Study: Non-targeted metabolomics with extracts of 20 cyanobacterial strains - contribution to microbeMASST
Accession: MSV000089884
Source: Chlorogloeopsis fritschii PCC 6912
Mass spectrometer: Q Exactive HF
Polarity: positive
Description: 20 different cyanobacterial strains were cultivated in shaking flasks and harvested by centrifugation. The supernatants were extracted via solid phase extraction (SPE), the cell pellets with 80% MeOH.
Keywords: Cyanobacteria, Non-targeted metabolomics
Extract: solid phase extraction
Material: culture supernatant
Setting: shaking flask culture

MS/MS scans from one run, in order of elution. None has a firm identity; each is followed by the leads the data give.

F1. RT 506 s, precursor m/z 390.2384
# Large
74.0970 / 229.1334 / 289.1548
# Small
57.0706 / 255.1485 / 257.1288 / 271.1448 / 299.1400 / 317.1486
Low-mass fragments fit 74.0970 C4H12N+. Candidate ion formulas, none certain: C21H32N3O4+, score 0.38.

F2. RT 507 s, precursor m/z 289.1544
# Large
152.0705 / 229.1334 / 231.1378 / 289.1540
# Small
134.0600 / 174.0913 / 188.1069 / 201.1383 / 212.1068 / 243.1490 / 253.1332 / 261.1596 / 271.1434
C16H21N2O3+; most likely C16H20N2O3 as [M+H]+. No structure assigned. (p = 0.84).
Assigned peaks: 134.0600 C8H8NO+; 152.0705 C8H10NO2+; 174.0913 C11H12NO+; 188.1069 C12H14NO+; 201.1383 C13H17N2+; 229.1334 C14H17N2O+; 243.1490 C15H19N2O+; 261.1596 C15H21N2O2+; 289.1540 precursor

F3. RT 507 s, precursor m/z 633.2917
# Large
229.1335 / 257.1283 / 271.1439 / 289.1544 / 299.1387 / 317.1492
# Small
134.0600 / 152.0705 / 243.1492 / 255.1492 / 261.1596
Composition C34H41N4O8+; not identified further. Another ion of the same compound would help confirm this.

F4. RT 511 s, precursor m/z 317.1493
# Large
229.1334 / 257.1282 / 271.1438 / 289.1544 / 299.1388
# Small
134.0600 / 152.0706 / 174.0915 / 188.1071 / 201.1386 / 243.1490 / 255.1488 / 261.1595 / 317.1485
C17H21N2O4+; most likely C17H20N2O4 as [M+H]+. No structure assigned. Class: Tetrapyrroles and derivatives. (p = 0.86).
Assigned peaks: 134.0600 C8H8NO+; 152.0706 C8H10NO2+; 229.1334 C14H17N2O+; 243.1490 C15H19N2O+; 257.1282 C15H17N2O2+; 317.1485 precursor
Structure candidates for C17H20N2O4 [M+H]+, most likely first: CCC1=C(C)C(=O)NC1=Cc1[nH]c(C=O)c(CCC(=O)O)c1C (in silico): 0.11; CCC1=C(C)C(=Cc2[nH]c(C=O)c(CCC(=O)O)c2C)NC1=O (in silico): 0.05; not listed: 0.84

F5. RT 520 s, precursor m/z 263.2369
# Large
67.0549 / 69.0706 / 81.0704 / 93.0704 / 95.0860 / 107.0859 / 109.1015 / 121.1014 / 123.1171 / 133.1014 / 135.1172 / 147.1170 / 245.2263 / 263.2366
Composition C18H31O+; not identified further. Class: Fatty Acyls. (p = 1.00).
Assigned peaks: 67.0549 C5H7+; 69.0706 C5H9+; 81.0704 C6H9+; 93.0704 C7H9+; 95.0860 C7H11+; 107.0859 C8H11+; 109.1015 C8H13+; 121.1014 C9H13+; 123.1171 C9H15+; 133.1014 C10H13+; 135.1172 C10H15+; 147.1170 C11H15+; 245.2263 C18H29+; 263.2366 precursor

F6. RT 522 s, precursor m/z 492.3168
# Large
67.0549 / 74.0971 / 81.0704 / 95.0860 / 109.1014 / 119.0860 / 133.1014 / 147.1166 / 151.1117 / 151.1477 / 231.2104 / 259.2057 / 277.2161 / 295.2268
Composition C24H46NO9+; not identified further. Another ion of the same compound would help confirm this. (p = 0.93).
Assigned peaks: 67.0549 C5H7+; 81.0704 C6H9+; 95.0860 C7H11+; 109.1014 C8H13+; 119.0860 C9H11+; 133.1014 C10H13+; 147.1166 C11H15+; 151.1117 C10H15O+; 151.1477 C11H19+; 231.2104 C17H27+; 259.2057 C18H27O+; 295.2268 C18H31O3+

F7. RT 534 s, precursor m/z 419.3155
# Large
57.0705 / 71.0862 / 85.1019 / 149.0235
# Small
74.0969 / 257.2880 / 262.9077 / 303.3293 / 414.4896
Low-mass fragments fit 85.1019 C6H13+, 74.0969 C4H12N+, 71.0862 C5H11+.

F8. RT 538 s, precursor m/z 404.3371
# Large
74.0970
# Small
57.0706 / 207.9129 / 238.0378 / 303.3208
Tentative composition C22H46NO5+. This scan alone may not settle the call. (p = 0.69).
Assigned peaks: 57.0706 C4H9+; 74.0970 C4H12N+

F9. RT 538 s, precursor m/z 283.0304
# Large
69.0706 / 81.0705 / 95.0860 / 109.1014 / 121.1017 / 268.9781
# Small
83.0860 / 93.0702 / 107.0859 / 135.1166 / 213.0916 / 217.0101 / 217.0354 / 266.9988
Low-mass fragments fit 81.0705 C6H9+.

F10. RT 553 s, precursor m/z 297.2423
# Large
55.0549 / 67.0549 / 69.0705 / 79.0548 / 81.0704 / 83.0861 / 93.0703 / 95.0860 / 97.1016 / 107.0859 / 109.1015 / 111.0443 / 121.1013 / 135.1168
Tentatively the lipid FA 18:1;O2 (C18H34O4, [M+H-H2O]+). (p = 0.53).
Assigned peaks: 55.0549 C4H7+; 67.0549 C5H7+; 69.0705 C5H9+; 79.0548 C6H7+; 81.0704 C6H9+; 83.0861 C6H11+; 93.0703 C7H9+; 95.0860 C7H11+; 97.1016 C7H13+; 107.0859 C8H11+; 109.1015 C8H13+; 111.0443 C6H7O2+; 121.1013 C9H13+; 135.1168 C10H15+

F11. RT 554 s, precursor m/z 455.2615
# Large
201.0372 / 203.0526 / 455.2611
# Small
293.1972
C22H40NaO8+; most likely C22H40O8 as [M+Na]+. No structure assigned. (p = 0.83).
Assigned peaks: 201.0372 C6H10NaO6+; 203.0526 C6H12NaO6+; 455.2611 precursor

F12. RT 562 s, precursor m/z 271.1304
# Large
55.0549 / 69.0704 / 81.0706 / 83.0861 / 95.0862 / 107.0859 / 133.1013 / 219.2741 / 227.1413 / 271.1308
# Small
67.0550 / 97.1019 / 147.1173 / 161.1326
Tentative composition C15H20NaO3+. (p = 0.62).
Assigned peaks: 55.0549 C4H7+; 67.0550 C5H7+; 69.0704 C5H9+; 81.0706 C6H9+; 83.0861 C6H11+; 95.0862 C7H11+; 97.1019 C7H13+; 107.0859 C8H11+; 133.1013 C10H13+; 147.1173 C11H15+; 161.1326 C12H17+; 227.1413 C14H20NaO+; 271.1308 precursor

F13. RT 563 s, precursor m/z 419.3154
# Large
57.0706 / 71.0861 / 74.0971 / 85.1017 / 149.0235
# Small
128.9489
Low-mass fragments fit 149.0235 C8H5O3+, 85.1017 C6H13+, 71.0861 C5H11+.

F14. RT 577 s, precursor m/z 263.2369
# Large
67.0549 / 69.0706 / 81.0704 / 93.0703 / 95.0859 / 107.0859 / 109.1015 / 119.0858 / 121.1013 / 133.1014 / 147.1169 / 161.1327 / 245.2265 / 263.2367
Composition C18H31O+; not identified further. Class: Fatty Acyls. (p = 1.00).
Assigned peaks: 67.0549 C5H7+; 69.0706 C5H9+; 81.0704 C6H9+; 93.0703 C7H9+; 95.0859 C7H11+; 107.0859 C8H11+; 109.1015 C8H13+; 119.0858 C9H11+; 121.1013 C9H13+; 133.1014 C10H13+; 147.1169 C11H15+; 161.1327 C12H17+; 245.2265 C18H29+; 263.2367 precursor

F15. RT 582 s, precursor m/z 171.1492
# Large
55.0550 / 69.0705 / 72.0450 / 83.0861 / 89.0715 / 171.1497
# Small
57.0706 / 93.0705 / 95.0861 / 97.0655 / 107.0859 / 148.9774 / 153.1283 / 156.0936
C9H19N2O+; most likely C9H18N2O as [M+H]+. No structure assigned. (p = 0.89).
Assigned peaks: 55.0550 C4H7+; 57.0706 C4H9+; 69.0705 C5H9+; 72.0450 C3H6NO+; 83.0861 C6H11+; 89.0715 C3H9N2O+; 93.0705 C7H9+; 95.0861 C7H11+; 97.0655 C6H9O+; 107.0859 C8H11+; 171.1497 precursor
Structure candidates for C9H18N2O [M+H]+, most likely first: 3-Cyclohexyl-1,1-dimethylurea, CN(C)C(=O)NC1CCCCC1: 0.48; not listed: 0.52

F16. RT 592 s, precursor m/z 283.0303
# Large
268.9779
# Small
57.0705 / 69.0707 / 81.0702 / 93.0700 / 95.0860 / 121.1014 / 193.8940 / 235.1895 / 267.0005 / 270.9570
Low-mass fragments fit 81.0702 C6H9+, 57.0705 C4H9+.

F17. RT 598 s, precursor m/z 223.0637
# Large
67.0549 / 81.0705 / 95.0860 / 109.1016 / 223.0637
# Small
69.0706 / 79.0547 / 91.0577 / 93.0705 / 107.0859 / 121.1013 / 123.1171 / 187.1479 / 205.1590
Low-mass fragments fit 107.0859 C8H11+, 95.0860 C7H11+, 93.0705 C7H9+, 81.0705 C6H9+, 79.0547 C6H7+.

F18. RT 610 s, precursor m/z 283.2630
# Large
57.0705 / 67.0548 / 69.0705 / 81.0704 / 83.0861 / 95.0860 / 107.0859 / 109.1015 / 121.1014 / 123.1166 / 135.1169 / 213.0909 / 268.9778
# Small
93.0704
C18H35O2+; most likely C18H34O2 as [M+H]+. No structure assigned. (p = 0.79).
Assigned peaks: 57.0705 C4H9+; 67.0548 C5H7+; 69.0705 C5H9+; 81.0704 C6H9+; 83.0861 C6H11+; 93.0704 C7H9+; 95.0860 C7H11+; 107.0859 C8H11+; 109.1015 C8H13+; 121.1014 C9H13+; 123.1166 C9H15+; 135.1169 C10H15+

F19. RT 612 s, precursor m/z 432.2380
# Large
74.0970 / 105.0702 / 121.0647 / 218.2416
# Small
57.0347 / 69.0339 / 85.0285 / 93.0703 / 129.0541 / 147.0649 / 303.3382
Tentative composition C24H34NO6+. (p = 0.85).
Assigned peaks: 69.0339 C4H5O+; 74.0970 C4H12N+; 93.0703 C7H9+; 105.0702 C8H9+; 121.0647 C8H9O+; 147.0649 C6H11O4+

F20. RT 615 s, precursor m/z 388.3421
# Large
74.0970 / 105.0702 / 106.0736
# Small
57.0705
Tentative composition C22H46NO4+. (p = 0.63).
Assigned peaks: 57.0705 C4H9+; 74.0970 C4H12N+; 105.0702 C8H9+

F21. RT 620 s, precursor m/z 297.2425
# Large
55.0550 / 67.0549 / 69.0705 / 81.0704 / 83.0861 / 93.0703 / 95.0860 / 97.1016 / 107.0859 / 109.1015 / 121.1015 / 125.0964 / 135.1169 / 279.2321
Tentatively the lipid FA 18:1;O2 (C18H34O4, [M+H-H2O]+). (p = 0.54).
Assigned peaks: 55.0550 C4H7+; 67.0549 C5H7+; 69.0705 C5H9+; 81.0704 C6H9+; 83.0861 C6H11+; 93.0703 C7H9+; 95.0860 C7H11+; 97.1016 C7H13+; 107.0859 C8H11+; 109.1015 C8H13+; 121.1015 C9H13+; 125.0964 C8H13O+; 135.1169 C10H15+; 279.2321 C18H31O2+

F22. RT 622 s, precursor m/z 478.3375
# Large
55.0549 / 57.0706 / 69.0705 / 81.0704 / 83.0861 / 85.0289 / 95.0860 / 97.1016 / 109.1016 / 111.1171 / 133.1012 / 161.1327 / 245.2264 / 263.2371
Candidate ion formulas, none certain: C24H48NO8+, score 0.69. Top candidate: [M+NH4]+ of C24H44O8. Under C24H48NO8+: main product ions: 245.2264 C18H29+, 161.1327 C12H17+, 133.1012 C10H13+, 111.1171 C8H15+, 109.1016 C8H13+, 97.1016 C7H13+, 95.0860 C7H11+, 85.0289 C4H5O2+, 83.0861 C6H11+, 81.0704 C6H9+, 69.0705 C5H9+, 57.0706 C4H9+, 55.0549 C4H7+.

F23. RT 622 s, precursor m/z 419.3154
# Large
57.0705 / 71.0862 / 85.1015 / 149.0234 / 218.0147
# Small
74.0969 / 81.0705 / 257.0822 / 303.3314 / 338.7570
Low-mass fragments fit 149.0234 C8H5O3+, 85.1015 C6H13+, 74.0969 C4H12N+, 71.0862 C5H11+.

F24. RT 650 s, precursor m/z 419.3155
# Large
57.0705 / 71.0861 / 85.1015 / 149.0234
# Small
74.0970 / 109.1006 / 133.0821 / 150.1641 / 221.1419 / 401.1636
Low-mass fragments fit 149.0234 C8H5O3+, 85.1015 C6H13+, 74.0970 C4H12N+, 71.0861 C5H11+.

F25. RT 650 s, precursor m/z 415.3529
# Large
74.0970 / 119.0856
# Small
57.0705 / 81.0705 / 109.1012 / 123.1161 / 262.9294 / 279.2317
Candidate ion formulas, none certain: C23H47N2O4+, score 0.90. Top candidate: [M+H]+ of C23H46N2O4. Under C23H47N2O4+: main product ions: 119.0856 C9H11+, 74.0970 C4H12N+, 57.0705 C4H9+.

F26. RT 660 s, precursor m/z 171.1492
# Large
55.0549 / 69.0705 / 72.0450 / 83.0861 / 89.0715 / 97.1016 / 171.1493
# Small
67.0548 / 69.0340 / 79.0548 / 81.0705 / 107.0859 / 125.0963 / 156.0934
C9H19N2O+; most likely C9H18N2O as [M+H]+. No structure assigned. (p = 0.88).
Assigned peaks: 55.0549 C4H7+; 67.0548 C5H7+; 69.0340 C4H5O+; 69.0705 C5H9+; 72.0450 C3H6NO+; 79.0548 C6H7+; 81.0705 C6H9+; 83.0861 C6H11+; 89.0715 C3H9N2O+; 97.1016 C7H13+; 107.0859 C8H11+; 125.0963 C8H13O+; 171.1493 precursor
Structure candidates for C9H18N2O [M+H]+, most likely first: 3-Cyclohexyl-1,1-dimethylurea, CN(C)C(=O)NC1CCCCC1: 0.47; not listed: 0.53

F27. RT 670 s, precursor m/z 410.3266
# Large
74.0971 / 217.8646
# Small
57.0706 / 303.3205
Tentative composition C24H44NO4+. (p = 0.79).
Assigned peaks: 57.0706 C4H9+; 74.0971 C4H12N+

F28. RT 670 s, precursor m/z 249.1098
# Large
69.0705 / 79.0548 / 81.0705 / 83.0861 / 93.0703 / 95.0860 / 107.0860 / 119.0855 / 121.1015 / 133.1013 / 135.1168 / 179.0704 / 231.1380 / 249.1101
C12H18NaO4+; most likely C12H18O4 as [M+Na]+. No structure assigned. This scan alone may not settle the call. (p = 0.84).
Assigned peaks: 69.0705 C5H9+; 79.0548 C6H7+; 81.0705 C6H9+; 83.0861 C6H11+; 93.0703 C7H9+; 95.0860 C7H11+; 107.0860 C8H11+; 119.0855 C9H11+; 121.1015 C9H13+; 133.1013 C10H13+; 135.1168 C10H15+; 179.0704 C10H11O3+; 249.1101 precursor

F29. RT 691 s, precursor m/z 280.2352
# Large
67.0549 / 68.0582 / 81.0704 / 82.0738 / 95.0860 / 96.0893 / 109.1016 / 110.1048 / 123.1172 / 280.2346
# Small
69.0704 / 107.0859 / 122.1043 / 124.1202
Composition C18H31O2+; not identified further. Class: Fatty Acyls. The selected precursor is its M+1 isotope peak. (p = 0.98)
